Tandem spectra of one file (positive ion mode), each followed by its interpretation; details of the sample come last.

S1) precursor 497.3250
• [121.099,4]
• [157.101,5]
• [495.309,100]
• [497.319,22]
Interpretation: Ion formula C29H46NaO5+; adduct and structure open. This ion alone may not settle the call. RT = 309 s

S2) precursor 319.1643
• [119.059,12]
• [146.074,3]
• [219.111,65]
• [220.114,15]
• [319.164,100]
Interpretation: Low-mass fragments fit 119.059 C7H7N2+. Candidate ion formulas, none certain: C17H23N2O4+ 0.30. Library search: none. RT = 155 s

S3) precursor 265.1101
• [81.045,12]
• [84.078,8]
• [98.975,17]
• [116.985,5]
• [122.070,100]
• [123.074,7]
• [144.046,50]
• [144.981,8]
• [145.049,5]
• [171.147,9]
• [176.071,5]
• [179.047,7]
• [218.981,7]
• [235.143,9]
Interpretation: Ion formula probably C12H17N4OS+. Class: Diazines. RT = 14 s.
Peaks: 81.045 C4H5N2+; 122.070 C6H8N3+; 144.046 C6H10NOS+

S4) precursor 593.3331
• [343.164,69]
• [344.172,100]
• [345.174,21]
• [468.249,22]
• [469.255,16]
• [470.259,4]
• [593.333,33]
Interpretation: Ion C33H45N4O6+, likely [M+H]+ of C33H44N4O6; structure open. Class: Tetrapyrroles and derivatives. RT = 248 s.
Ranked candidates for C33H44N4O6 [M+H]+: 12% CCC1=C(C)C(=O)NC1CC1=NC(=Cc2[nH]c(CC3NC(=O)C(CC)C3C)c(C)c2CCC(=O)O)C(CCC(=O)O)=C1C (in silico); 4% CCC=C(C)C(Cc1[nH]c(C=C2N=C(CC3NC(=O)C(C)=C3CC)C(C)=C2CCC(=O)O)c(CCC(=O)O)c1C)NC=O; 84% other
Peaks: 344.172 C22H22N3O+; 468.249 C31H34NO3+; 469.255 C28H37O6+; 593.333 C33H45N4O6+ (precursor)

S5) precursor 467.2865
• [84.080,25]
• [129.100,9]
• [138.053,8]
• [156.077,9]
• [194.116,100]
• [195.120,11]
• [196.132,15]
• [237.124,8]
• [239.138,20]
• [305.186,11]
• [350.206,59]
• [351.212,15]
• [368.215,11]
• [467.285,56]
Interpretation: Low-mass fragments fit 84.080 C5H10N+. Candidate ion formulas, none certain: C23H39N4O6+ 0.25. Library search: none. RT = 240 s

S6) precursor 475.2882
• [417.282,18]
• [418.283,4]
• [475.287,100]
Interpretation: Ion C22H44NaO9+, likely [M+Na]+ of C22H44O9; structure open. RT = 354 s.
Ranked candidates for C22H44O9 [M+Na]+: 46% CCCCCCCCOCCOCCOCCOCCOCCOCCOCC(=O)O; 54% other
Peaks: 417.282 C22H41O7+ (loss of H3NaO2); 475.287 C22H44NaO9+ (precursor)

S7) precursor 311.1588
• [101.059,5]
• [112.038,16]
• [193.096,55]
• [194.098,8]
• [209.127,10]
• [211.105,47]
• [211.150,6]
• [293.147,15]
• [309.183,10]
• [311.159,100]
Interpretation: Ion formula probably C15H23N2O5+. RT = 158 s.
Peaks: 101.059 C5H9O2+; 112.038 C5H6NO2+; 193.096 C10H13N2O2+; 209.127 C11H17N2O2+; 211.105 C10H15N2O3+; 293.147 C15H21N2O4+ (loss of H2O); 311.159 C15H23N2O5+ (precursor)

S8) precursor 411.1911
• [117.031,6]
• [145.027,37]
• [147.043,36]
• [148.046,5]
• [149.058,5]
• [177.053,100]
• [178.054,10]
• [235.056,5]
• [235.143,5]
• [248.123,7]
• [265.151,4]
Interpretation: Likely COc1cc(C=CC(=O)NCCCCNC(=O)C=Cc2ccc(O)cc2)ccc1O (C23H26N2O5, [M+H]+). Class: Cinnamic acids and derivatives. RT = 240 s.
Ranked candidates for C23H26N2O5 [M+H]+: 72% COc1cc(C=CC(=O)NCCCCNC(=O)C=Cc2ccc(O)cc2)ccc1O; 4% Coumaroyl feruloylputrescine, COc1cc(C=CC(=O)N(CCCCN)C(=O)C=Cc2ccc(O)cc2)ccc1O; 24% other
Peaks: 145.027 C9H5O2+; 147.043 C9H7O2+ coumaroyl acylium; 149.058 C9H9O2+; 177.053 C10H9O3+ feruloyl acylium; 235.143 C13H19N2O2+; 265.151 C14H21N2O3+

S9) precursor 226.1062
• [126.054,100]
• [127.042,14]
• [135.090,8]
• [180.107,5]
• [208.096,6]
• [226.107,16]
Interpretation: Ion formula probably C11H16NO4+. A better scan would help confirm this. RT = 47 s.
Ranked candidates for C11H15NO4 [M+H]+: 16% 5-(3-hydroxy-2-methyl-4-oxo-1-pyridinyl)pentanoic acid, Cc1c(O)c(=O)ccn1CCCCC(=O)O; 84% other
Peaks: 126.054 C6H8NO2+; 127.042 C9H5N+•; 208.096 C11H14NO3+ (loss of H2O); 226.107 C11H16NO4+ (precursor)

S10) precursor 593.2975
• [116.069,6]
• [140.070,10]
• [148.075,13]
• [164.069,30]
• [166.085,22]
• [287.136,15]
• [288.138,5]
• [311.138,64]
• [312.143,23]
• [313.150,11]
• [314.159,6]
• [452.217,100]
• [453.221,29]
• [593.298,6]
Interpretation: Ion C32H41N4O7+, likely [M+H]+ of C32H40N4O7; structure open. Class: Tetrapyrroles and derivatives. RT = 217 s.
Peaks: 116.069 C5H10NO2+; 140.070 C7H10NO2+; 148.075 C9H10NO+; 164.069 C9H10NO2+; 166.085 C9H12NO2+; 287.136 C16H19N2O3+; 313.150 C18H21N2O3+; 593.298 C32H41N4O7+ (precursor)

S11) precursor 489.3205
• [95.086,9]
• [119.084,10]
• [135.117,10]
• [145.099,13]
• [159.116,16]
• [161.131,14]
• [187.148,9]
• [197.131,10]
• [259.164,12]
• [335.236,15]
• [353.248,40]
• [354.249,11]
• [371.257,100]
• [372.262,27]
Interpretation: Ion formula C29H45O6+; adduct and structure open. A better scan would help confirm this. RT = 269 s

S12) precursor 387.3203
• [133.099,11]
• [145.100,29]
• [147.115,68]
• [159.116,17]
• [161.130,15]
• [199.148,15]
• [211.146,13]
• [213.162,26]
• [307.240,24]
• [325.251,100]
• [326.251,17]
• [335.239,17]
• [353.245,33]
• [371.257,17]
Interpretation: Ion formula probably C21H43N2O4+. This spectrum alone may not be enough to confirm it. RT = 345 s

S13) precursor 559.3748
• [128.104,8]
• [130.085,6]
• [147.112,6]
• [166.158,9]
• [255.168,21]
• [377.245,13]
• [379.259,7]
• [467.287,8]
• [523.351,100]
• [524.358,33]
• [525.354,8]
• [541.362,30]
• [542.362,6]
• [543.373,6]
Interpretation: Mass differences fit H2O to 541.362, 2 H2O to 523.351. Low-mass fragments fit 166.158 C11H20N+. No formula scored well. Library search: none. RT = 319 s

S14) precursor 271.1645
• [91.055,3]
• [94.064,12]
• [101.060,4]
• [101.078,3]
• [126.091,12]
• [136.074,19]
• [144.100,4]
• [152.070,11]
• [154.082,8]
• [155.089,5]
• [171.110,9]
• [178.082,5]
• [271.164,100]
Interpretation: Ion C13H23N2O4+, likely [M+H]+ of C13H22N2O4; structure open. A better scan would help confirm this. RT = 127 s.
Peaks: 94.064 C6H8N+; 101.060 C5H9O2+; 126.091 C7H12NO+; 136.074 C8H10NO+; 144.100 C7H14NO2+; 152.070 C8H10NO2+; 171.110 C8H15N2O2+; 271.164 C13H23N2O4+ (precursor)

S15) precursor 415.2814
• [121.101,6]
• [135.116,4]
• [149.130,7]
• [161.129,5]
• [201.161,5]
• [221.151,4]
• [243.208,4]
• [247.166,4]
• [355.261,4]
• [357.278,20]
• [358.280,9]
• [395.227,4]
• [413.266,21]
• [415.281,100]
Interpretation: Ion formula C24H40NaO4+; adduct and structure open. Class: Steroids and steroid derivatives. RT = 362 s.
Peaks: 121.101 C9H13+; 135.116 C10H15+; 149.130 C11H17+; 201.161 C15H21+; 221.151 C14H21O2+; 243.208 C18H27+; 355.261 C24H35O2+ (loss of H5NaO2); 357.278 C24H37O2+ (loss of H3NaO2); 415.281 C24H40NaO4+ (precursor)

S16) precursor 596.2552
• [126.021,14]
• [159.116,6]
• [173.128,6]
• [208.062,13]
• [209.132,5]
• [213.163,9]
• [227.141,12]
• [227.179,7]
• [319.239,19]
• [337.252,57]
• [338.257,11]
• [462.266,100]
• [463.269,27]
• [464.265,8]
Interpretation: Tentatively 3-Sulfocholyltaurine, CC(CCC(=O)NCCS(=O)(=O)O)C1CCC2C3C(O)CC4CC(OS(=O)(=O)O)CCC4(C)C3CC(O)C12C or a related isomer (C26H45NO10S2, [M+H]+). Class: Steroids and steroid derivatives. RT = 236 s.
Ranked candidates for C26H45NO10S2 [M+H]+: 40% 3-Sulfocholyltaurine, CC(CCC(=O)NCCS(=O)(=O)O)C1CCC2C3C(O)CC4CC(OS(=O)(=O)O)CCC4(C)C3CC(O)C12C; 13% CC(CCC(=O)NCCS(=O)(=O)O)C1CCC2C3C(OS(=O)(=O)O)CC4CC(O)CCC4(C)C3CC(O)C12C; 6% CC(CCC(=O)NCCS(=O)(=O)O)C1CCC2C3C(OS(=O)(=O)O)C(O)C4CC(O)CCC4(C)C3CCC12C; 41% other
Peaks: 126.021 C2H8NO3S+; 159.116 C12H15+; 208.062 C7H14NO4S+; 209.132 C16H17+; 213.163 C16H21+; 227.141 C16H19O+; 227.179 C14H27S+; 319.239 C24H31+; 464.265 C22H42NO7S+

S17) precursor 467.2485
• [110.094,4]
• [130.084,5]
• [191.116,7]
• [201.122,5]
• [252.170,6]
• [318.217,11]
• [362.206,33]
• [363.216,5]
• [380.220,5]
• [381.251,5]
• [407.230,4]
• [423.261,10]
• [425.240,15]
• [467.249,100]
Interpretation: Ion formula probably C22H35N4O7+. RT = 153 s.
Ranked candidates for C22H34N4O7 [M+H]+: 23% CC(=O)NC(CCCCN=c1ccn(CCCCC(NC(C)=O)C(=O)O)c(C)c1O)C(=O)O; 77% other
Peaks: 191.116 C11H15N2O+; 201.122 C9H17N2O3+; 362.206 C19H28N3O4+; 467.249 C22H35N4O7+ (precursor)

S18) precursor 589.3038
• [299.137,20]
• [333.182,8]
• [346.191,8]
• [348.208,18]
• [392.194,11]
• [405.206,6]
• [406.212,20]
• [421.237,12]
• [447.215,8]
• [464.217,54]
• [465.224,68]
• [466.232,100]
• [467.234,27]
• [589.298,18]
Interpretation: Ion C33H41N4O6+, likely [M+H]+ of C33H40N4O6; structure open. Class: Tetrapyrroles and derivatives. RT = 279 s.
Ranked candidates for C33H40N4O6 [M+H]+: 13% CC=C1C(=CC2=NC(=Cc3[nH]c(CC4NC(=O)C(CC)=C4C)c(C)c3CCC(=O)O)C(CCC(=O)O)=C2C)NC(=O)C1C (in silico); 87% other
Peaks: 299.137 C17H19N2O3+; 333.182 C23H25O2+; 348.208 C15H30N3O6+; 406.212 C29H28NO+; 421.237 C28H29N4+; 465.224 C28H33O6+; 589.298 C33H41N4O6+ (precursor)

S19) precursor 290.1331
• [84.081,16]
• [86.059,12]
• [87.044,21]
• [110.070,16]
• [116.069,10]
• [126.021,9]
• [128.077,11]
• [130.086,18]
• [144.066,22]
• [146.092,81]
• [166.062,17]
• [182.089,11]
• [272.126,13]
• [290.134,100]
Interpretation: Ion formula probably C11H20N3O6+. RT = 16 s.
Peaks: 86.059 C4H8NO+; 87.044 C4H7O2+; 110.070 C5H8N3+; 116.069 C5H10NO2+; 130.086 C6H12NO2+; 144.066 C9H8N2+•; 146.092 C5H12N3O2+; 166.062 C9H10O3+•; 290.134 C11H20N3O6+ (precursor)

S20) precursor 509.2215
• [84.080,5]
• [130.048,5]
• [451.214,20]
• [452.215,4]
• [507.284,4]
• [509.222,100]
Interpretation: Low-mass fragments fit 130.048 C5H8NO3+, 84.080 C5H10N+. No formula scored well. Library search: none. RT = 192 s

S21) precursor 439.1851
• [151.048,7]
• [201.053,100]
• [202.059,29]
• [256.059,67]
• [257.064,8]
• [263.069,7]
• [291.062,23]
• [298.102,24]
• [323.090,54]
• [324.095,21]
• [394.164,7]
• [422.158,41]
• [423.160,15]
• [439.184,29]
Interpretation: Ion C24H27N2O6+, likely [M+H]+ of C24H26N2O6; structure open. RT = 197 s.
Peaks: 201.053 C12H9O3+; 256.059 C14H10NO4+; 263.069 C17H11O3+; 291.062 C18H11O4+; 323.090 C19H15O5+; 394.164 C23H24NO5+ (loss of CH3NO); 422.158 C24H24NO6+ (loss of NH3); 439.184 C24H27N2O6+ (precursor)

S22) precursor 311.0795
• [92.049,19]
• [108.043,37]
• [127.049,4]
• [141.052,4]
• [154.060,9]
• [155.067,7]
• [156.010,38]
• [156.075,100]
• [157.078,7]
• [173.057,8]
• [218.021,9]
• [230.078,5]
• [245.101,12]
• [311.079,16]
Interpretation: Likely Sulfadimethoxine, COc1cc(NS(=O)(=O)c2ccc(N)cc2)nc(OC)n1 (C12H14N4O4S, [M+H]+). Class: Benzene and substituted derivatives. RT = 235 s.
Ranked candidates for C12H14N4O4S [M+H]+: 79% Sulfadimethoxine, COc1cc(NS(=O)(=O)c2ccc(N)cc2)nc(OC)n1; 9% sulphamoprine, COc1cc(OC)nc(NS(=O)(=O)c2ccc(N)cc2)n1; 5% Sulfadoxine, COc1ncnc(NS(=O)(=O)c2ccc(N)cc2)c1OC; 7% other
Peaks: 92.049 C6H6N+; 108.043 C6H6NO+; 127.049 C5H7N2O2+; 154.060 C6H8N3O2+; 156.010 C6H6NO2S+; 156.075 C6H10N3O2+; 218.021 C6H8N3O4S+ (loss of C6H7N); 245.101 C12H13N4O2+ (loss of H2O2S); 311.079 C12H15N4O4S+ (precursor)

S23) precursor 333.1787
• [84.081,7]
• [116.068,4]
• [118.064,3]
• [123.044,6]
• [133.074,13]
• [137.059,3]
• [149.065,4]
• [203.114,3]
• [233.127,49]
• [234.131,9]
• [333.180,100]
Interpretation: Low-mass fragments fit 123.044 C7H7O2+, 118.064 C8H8N+. Candidate ion formulas, none certain: C18H25N2O4+ 0.08. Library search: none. RT = 175 s

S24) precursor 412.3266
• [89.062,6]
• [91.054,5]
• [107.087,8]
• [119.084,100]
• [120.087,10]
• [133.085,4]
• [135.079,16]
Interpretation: [M+NH4]+ of C20H42O7; best candidate, uncertain: CCCCCCCCOCCOCCOCCOCCOCCOCCO. Class: Organooxygen compounds. RT = 350 s.
Ranked candidates for C20H42O7 [M+NH4]+: 55% CCCCCCCCOCCOCCOCCOCCOCCOCCO; 45% other
Peaks: 91.054 C7H7+; 119.084 C9H11+; 133.085 C6H13O3+; 135.079 C9H11O+

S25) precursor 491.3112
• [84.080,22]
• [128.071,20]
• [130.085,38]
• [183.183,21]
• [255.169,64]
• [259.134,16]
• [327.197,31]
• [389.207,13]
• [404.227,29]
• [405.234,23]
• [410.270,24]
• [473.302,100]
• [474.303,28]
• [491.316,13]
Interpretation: Ion formula probably C27H43N2O6+. A better scan would help confirm this. RT = 296 s.
Peaks: 84.080 C5H10N+; 130.085 C6H12NO2+; 183.183 C11H23N2+; 255.169 C13H23N2O3+; 259.134 C19H17N+•; 327.197 C24H25N+•; 404.227 C22H32N2O5+•; 405.234 C22H33N2O5+ (loss of C5H10O)

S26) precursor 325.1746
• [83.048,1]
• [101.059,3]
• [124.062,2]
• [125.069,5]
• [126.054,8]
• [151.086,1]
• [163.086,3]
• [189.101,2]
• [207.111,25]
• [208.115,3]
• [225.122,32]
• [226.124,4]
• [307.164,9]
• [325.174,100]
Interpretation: Candidate ion formulas, none certain: C16H25N2O5+ 0.88. If right, neutral C16H24N2O5, [M+H]+. Assuming C16H25N2O5+: peaks explained: 307.164 C16H23N2O4+, 225.122 C11H17N2O3+, 207.111 C11H15N2O2+, 189.101 C11H13N2O+, 163.086 C9H11N2O+, 151.086 C8H11N2O+, 126.054 C6H8NO2+, 125.069 C6H9N2O+, 101.059 C5H9O2+, 83.048 C5H7O+. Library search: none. RT = 166 s

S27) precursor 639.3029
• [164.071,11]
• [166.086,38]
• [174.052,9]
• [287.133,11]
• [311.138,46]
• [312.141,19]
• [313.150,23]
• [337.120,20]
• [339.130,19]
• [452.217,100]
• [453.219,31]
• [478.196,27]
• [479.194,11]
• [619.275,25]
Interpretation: Low-mass fragments fit 166.086 C9H12NO2+. No formula scored well. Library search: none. RT = 208 s

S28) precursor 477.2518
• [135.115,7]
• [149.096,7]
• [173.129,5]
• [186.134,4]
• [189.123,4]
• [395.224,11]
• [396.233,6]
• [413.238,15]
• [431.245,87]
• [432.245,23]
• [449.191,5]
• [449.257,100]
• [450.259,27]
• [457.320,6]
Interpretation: Mass differences fit CH2O2 to 431.245. Low-mass fragments fit 149.096 C10H13O+, 135.115 C10H15+. No formula scored well. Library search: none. RT = 324 s

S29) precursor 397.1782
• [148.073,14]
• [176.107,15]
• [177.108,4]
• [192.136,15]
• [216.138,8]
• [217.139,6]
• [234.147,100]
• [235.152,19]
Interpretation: Ion formula probably C19H29N2O5S+. Class: Carboxylic acids and derivatives. RT = 220 s.
Peaks: 192.136 C12H18NO+; 216.138 C14H18NO+; 234.147 C14H20NO2+

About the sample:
Sample origin: Mus musculus
MS platform: maXis
This injection: treatment: DREADD stimulation; extract: 50% methanol; latitude and longitude as deposited: 34.15 N, 118.14 W; method: C18 UHPLC maXis positive; genotype: ChAT-Cre; material: fecal pellet; time: post-injection day 9
Title: Caltech - Metabolomics Mouse Gut Samples
Keywords: mouse, fecal, cecum
